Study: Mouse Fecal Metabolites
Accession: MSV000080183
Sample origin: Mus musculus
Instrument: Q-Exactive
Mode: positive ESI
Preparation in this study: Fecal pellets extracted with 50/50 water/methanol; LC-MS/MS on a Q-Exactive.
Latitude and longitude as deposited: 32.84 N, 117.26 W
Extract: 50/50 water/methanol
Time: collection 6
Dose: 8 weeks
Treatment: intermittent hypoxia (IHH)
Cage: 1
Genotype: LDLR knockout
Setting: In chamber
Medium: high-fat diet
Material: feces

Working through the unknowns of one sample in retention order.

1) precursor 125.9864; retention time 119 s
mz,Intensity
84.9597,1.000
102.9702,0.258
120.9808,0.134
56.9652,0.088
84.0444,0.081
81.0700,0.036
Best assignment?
Probably not a sample metabolite as such: calcium adduct ion, CaC3H4NO2+.

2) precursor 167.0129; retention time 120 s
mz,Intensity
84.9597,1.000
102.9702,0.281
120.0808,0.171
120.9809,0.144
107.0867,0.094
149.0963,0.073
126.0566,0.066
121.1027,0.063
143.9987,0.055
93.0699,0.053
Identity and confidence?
Likely inorganic or metal-containing ion.

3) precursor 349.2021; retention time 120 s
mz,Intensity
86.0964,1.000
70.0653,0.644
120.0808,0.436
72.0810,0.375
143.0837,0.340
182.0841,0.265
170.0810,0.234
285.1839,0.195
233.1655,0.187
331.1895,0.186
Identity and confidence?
Low-mass fragments fit 120.0808 C8H10N+, 86.0964 C5H12N+, 72.0810 C4H10N+, 70.0653 C4H8N+. Possible markers: 120.0808 (phenylalanine immonium), 86.0964 (leucine or isoleucine immonium), 70.0653 (proline immonium).

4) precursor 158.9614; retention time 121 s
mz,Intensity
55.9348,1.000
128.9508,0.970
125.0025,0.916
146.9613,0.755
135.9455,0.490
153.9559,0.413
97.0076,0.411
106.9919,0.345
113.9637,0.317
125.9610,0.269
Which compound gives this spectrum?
Likely inorganic or metal-containing ion.

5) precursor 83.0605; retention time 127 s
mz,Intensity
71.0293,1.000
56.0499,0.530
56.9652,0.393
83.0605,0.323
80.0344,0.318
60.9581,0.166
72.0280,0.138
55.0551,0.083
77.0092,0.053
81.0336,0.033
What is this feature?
Composition C4H7N2+; not identified further. This scan alone may not settle the call. Some main peaks are unassigned, so the spectrum may be mixed.

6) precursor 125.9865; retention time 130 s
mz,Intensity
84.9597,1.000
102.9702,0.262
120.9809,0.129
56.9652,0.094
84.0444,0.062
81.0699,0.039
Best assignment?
Probably not a sample metabolite as such: calcium adduct ion, CaC3H4NO2+.

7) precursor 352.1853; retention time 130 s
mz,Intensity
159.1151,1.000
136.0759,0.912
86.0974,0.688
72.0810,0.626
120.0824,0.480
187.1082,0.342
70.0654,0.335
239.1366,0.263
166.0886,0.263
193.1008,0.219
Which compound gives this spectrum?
Composition C17H26N3O5+; not identified further. Class: Polypeptides.
Peak formulas, by exact mass: 70.0654 = C4H8N+; 72.0810 = C4H10N+; 86.0974 = C5H12N+; 136.0759 = C8H10NO+; 187.1082 = C8H15N2O3+; 193.1008 = C15H13+

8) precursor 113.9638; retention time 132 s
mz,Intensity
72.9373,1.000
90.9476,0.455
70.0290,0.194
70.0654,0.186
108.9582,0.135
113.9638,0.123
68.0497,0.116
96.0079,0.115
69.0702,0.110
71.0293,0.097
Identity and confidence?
Probably not a sample metabolite as such: iron adduct ion, FeC2H4NO+.

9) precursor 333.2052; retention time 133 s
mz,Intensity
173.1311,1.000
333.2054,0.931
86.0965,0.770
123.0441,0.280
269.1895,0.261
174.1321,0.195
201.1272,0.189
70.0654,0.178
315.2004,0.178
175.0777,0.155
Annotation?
Mass differences fit CH2O2 + H2O to 269.1895. Low-mass fragments fit 86.0965 C5H12N+, 70.0654 C4H8N+. Possible markers: 86.0965 (leucine or isoleucine immonium), 70.0654 (proline immonium).

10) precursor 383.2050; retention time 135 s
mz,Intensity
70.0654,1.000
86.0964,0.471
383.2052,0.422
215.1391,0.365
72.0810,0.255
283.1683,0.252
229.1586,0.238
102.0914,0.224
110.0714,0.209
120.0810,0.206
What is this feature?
Tentative composition C16H27N6O5+.
Peak formulas, by exact mass: 70.0654 = C4H8N+; 72.0810 = C4H10N+; 86.0964 = C5H12N+; 102.0914 = C5H12NO+; 110.0714 = C5H8N3+; 120.0810 = C8H10N+; 215.1391 = C10H19N2O3+; 229.1586 = C14H19N3+•; 283.1683 = C15H19N6+; 383.2052 = C16H27N6O5+ precursor

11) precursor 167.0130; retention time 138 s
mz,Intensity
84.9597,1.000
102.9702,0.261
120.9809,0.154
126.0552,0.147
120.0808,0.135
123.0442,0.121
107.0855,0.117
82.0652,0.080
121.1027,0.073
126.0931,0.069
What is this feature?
Probably not a sample metabolite as such: calcium adduct ion, CaC5H7N2O2+. This scan alone may not settle the call.

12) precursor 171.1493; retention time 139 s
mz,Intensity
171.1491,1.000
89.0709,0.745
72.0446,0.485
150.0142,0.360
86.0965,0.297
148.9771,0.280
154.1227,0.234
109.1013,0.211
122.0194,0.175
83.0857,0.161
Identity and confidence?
[M+H]+ of C9H18N2O; best candidate, uncertain: 3-Cyclohexyl-1,1-dimethylurea, CN(C)C(=O)NC1CCCCC1.
Peak formulas, by exact mass: 72.0446 = C3H6NO+; 83.0857 = C6H11+; 86.0965 = C5H12N+; 89.0709 = C3H9N2O+; 109.1013 = C8H13+; 154.1227 = C9H16NO+; 171.1491 = C9H19N2O+ precursor
Structure candidates for C9H18N2O [M+H]+, most likely first: 60% 3-Cyclohexyl-1,1-dimethylurea, CN(C)C(=O)NC1CCCCC1; 40% not listed

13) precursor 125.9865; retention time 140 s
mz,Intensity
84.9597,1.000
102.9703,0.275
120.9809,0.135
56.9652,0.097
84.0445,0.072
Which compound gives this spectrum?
Probably not a sample metabolite as such: calcium adduct ion, CaC3H4NO2+.

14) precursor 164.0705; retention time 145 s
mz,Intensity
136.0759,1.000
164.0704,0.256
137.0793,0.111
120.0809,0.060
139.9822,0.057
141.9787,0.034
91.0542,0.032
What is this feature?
Tentatively Tyrosine, NC(Cc1ccc(O)cc1)C(=O)O or a related isomer (C9H11NO3, [M+H-H2O]+).
Peak formulas, by exact mass: 120.0809 = C8H10N+; 136.0759 = C8H10NO+; 164.0704 = C9H10NO2+ precursor
Structure candidates for C9H11NO3 [M+H-H2O]+, most likely first: 7% Tyrosine, NC(Cc1ccc(O)cc1)C(=O)O; 3% 3-Hydroxyphenylalanine, NC(Cc1cccc(O)c1)C(=O)O; 90% not listed

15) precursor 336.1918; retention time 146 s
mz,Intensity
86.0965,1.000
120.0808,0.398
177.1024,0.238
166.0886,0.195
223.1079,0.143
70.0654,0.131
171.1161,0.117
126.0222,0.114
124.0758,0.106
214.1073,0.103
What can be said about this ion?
Tentatively Leu-Gly-Phe, CC(C)CC(N)C(=O)NCC(=O)NC(Cc1ccccc1)C(=O)O or a related isomer (C17H25N3O4, [M+H]+).
Peak formulas, by exact mass: 70.0654 = C4H8N+; 86.0965 = C5H12N+; 120.0808 = C8H10N+; 124.0758 = C7H10NO+; 171.1161 = C13H15+; 177.1024 = C10H13N2O+; 214.1073 = C10H16NO4+; 223.1079 = C11H15N2O3+
Structure candidates for C17H25N3O4 [M+H]+, most likely first: 14% Leu-Gly-Phe, CC(C)CC(N)C(=O)NCC(=O)NC(Cc1ccccc1)C(=O)O; 6% Ile-Gly-Phe, CCC(C)C(N)C(=O)NCC(=O)NC(Cc1ccccc1)C(=O)O; 5% Gly-Leu-Phe, CC(C)CC(NC(=O)CN)C(=O)NC(Cc1ccccc1)C(=O)O; 75% not listed

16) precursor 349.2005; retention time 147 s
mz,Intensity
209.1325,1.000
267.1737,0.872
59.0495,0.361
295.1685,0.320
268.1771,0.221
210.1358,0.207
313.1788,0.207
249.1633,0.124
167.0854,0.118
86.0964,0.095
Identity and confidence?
Likely formula C20H28O5 ([M+H]+, ion C20H29O5+).
Peak formulas, by exact mass: 59.0495 = C3H7O+; 167.0854 = C13H11+; 249.1633 = C19H21+; 267.1737 = C19H23O+; 295.1685 = C20H23O2+; 313.1788 = C20H25O3+

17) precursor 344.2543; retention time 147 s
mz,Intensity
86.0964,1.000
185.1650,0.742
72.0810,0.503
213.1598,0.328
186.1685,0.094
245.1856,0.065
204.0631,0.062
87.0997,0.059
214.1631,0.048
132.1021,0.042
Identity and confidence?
Tentatively Val-Leu-Ile, CCC(C)C(NC(=O)C(CC(C)C)NC(=O)C(N)C(C)C)C(=O)O or a related isomer (C17H33N3O4, [M+H]+). Class: Polypeptides.
Peak formulas, by exact mass: 72.0810 = C4H10N+; 86.0964 = C5H12N+; 132.1021 = C6H14NO2+; 185.1650 = C10H21N2O+; 213.1598 = C11H21N2O2+; 245.1856 = C12H25N2O3+
Structure candidates for C17H33N3O4 [M+H]+, most likely first: 6% Val-Ile-Ile, CCC(C)C(NC(=O)C(NC(=O)C(N)C(C)C)C(C)CC)C(=O)O; 4% Val-Ile-Leu, CCC(C)C(NC(=O)C(N)C(C)C)C(=O)NC(CC(C)C)C(=O)O; 3% Val-Leu-Ile, CCC(C)C(NC(=O)C(CC(C)C)NC(=O)C(N)C(C)C)C(=O)O; 87% not listed

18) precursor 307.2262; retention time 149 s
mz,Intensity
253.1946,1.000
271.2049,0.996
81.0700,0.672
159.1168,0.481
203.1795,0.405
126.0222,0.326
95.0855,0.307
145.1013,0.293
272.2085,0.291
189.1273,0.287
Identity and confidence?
Mass differences fit 2 H2O to 271.2049, 3 H2O to 253.1946. Low-mass fragments fit 159.1168 C12H15+, 145.1013 C11H13+, 95.0855 C7H11+, 81.0700 C6H9+.

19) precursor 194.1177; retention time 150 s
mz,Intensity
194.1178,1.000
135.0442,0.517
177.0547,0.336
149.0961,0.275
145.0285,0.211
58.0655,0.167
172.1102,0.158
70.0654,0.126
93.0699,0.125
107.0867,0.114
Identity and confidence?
Tentative composition C11H16NO2+.

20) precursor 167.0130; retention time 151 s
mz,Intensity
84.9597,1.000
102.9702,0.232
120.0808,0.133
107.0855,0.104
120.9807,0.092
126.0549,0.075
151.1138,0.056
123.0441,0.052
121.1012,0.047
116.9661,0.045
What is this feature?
Probably not a sample metabolite as such: calcium adduct ion, CaC5H7N2O2+.

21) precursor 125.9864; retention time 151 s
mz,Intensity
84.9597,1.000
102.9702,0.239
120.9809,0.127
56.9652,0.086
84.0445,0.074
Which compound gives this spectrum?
Probably not a sample metabolite as such: calcium adduct ion, CaC3H4NO2+.

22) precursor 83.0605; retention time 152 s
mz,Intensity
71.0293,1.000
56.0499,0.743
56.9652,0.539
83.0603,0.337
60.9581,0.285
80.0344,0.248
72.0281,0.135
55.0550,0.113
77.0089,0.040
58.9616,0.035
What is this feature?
Composition C4H7N2+; not identified further. This scan alone may not settle the call. Some main peaks are unassigned, so the spectrum may be mixed.

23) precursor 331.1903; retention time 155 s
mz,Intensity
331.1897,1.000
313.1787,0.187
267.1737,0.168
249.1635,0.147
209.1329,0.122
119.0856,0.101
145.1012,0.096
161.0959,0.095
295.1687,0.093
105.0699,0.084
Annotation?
Mass differences fit H2O to 313.1787, 2 H2O to 295.1687, CH2O2 + H2O to 267.1737. Low-mass fragments fit 145.1012 C11H13+, 119.0856 C9H11+, 105.0699 C8H9+.

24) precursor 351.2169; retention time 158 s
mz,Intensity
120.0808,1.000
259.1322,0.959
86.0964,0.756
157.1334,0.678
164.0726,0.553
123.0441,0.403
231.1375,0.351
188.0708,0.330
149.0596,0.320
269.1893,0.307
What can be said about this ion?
Low-mass fragments fit 120.0808 C8H10N+, 86.0964 C5H12N+. Possible markers: 120.0808 (phenylalanine immonium), 86.0964 (leucine or isoleucine immonium).

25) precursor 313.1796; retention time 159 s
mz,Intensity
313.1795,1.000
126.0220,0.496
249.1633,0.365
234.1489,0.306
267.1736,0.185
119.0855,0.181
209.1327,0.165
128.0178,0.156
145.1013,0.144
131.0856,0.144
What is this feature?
Mass differences fit CH2O2 to 267.1736, CH2O2 + H2O to 249.1633. Low-mass fragments fit 145.1013 C11H13+, 131.0856 C10H11+, 119.0855 C9H11+.

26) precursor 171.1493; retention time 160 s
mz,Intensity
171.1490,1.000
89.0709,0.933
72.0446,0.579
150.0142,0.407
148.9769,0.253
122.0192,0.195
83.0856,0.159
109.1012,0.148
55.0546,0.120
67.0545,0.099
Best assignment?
[M+H]+ of C9H18N2O; best candidate, uncertain: 3-Cyclohexyl-1,1-dimethylurea, CN(C)C(=O)NC1CCCCC1.
Peak formulas, by exact mass: 55.0546 = C4H7+; 67.0545 = C5H7+; 72.0446 = C3H6NO+; 83.0856 = C6H11+; 89.0709 = C3H9N2O+; 109.1012 = C8H13+; 171.1490 = C9H19N2O+ precursor
Structure candidates for C9H18N2O [M+H]+, most likely first: 61% 3-Cyclohexyl-1,1-dimethylurea, CN(C)C(=O)NC1CCCCC1; 39% not listed

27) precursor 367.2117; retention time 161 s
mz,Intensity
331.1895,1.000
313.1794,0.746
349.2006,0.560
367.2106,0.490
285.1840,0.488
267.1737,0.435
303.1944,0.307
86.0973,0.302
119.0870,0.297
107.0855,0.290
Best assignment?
Mass differences fit H2O to 349.2006, 2 H2O to 331.1895, 3 H2O to 313.1794, CH2O2 + H2O to 303.1944. Low-mass fragments fit 107.0855 C8H11+, 86.0973 C5H12N+. Possible markers: 86.0973 (leucine or isoleucine immonium). Ranked ion formulas (unconfirmed): C21H27N4O2+ 0.12.

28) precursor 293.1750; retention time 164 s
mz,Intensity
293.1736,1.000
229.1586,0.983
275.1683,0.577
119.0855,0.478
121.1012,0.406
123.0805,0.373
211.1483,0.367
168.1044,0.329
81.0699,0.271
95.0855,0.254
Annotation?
Mass differences fit CH2O2 + H2O to 229.1586. Low-mass fragments fit 121.1012 C9H13+, 119.0855 C9H11+, 95.0855 C7H11+, 81.0699 C6H9+.

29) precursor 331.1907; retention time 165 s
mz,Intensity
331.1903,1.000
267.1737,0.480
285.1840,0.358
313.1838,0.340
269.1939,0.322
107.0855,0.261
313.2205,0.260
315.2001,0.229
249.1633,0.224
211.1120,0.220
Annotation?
Mass differences fit CH2O2 to 285.1840, CH2O2 + H2O to 267.1737. Low-mass fragments fit 107.0855 C8H11+.

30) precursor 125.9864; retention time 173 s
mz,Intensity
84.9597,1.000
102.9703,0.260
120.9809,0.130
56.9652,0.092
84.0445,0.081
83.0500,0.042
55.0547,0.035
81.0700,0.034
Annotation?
Probably not a sample metabolite as such: calcium adduct ion, CaC3H4NO2+.
